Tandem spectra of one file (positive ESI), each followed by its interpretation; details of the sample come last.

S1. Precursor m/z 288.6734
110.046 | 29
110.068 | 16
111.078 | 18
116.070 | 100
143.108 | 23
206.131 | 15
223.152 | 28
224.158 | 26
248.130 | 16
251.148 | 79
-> Formula: undetermined. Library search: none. tR 2.8 min.

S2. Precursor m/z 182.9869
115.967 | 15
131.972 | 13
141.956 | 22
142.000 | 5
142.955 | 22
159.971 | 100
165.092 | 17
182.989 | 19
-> Reads as inorganic or metal-containing ion. Estimated probability 0.80. tR 3.7 min.

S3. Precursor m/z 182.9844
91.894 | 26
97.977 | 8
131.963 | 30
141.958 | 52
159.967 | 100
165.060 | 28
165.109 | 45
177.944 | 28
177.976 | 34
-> Reads as inorganic or metal-containing ion. A better scan would help confirm this. Estimated probability 0.78. tR 3.8 min.

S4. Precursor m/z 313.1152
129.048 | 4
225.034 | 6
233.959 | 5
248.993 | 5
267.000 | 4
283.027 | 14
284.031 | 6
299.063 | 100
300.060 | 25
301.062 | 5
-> Reads as siloxane background ion. Estimated probability 0.95. tR 7.2 min.

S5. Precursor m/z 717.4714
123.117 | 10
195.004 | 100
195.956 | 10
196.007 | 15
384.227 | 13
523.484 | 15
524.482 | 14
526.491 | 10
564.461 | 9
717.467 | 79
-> Best ion formula, uncertain: C36H71NaO10P+. Estimated probability 0.53. tR 8.3 min.
Peak assignments: m/z 123.117 C9H15+ | m/z 717.467 precursor

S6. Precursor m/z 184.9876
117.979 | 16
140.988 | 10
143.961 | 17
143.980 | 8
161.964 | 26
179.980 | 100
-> Reads as inorganic or metal-containing ion. A better scan would help confirm this. Estimated probability 0.72. tR 9.8 min.

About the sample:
Mass spectrometer: maXis
Run type: blank
Study: Staphylococcus healthy skin isolates
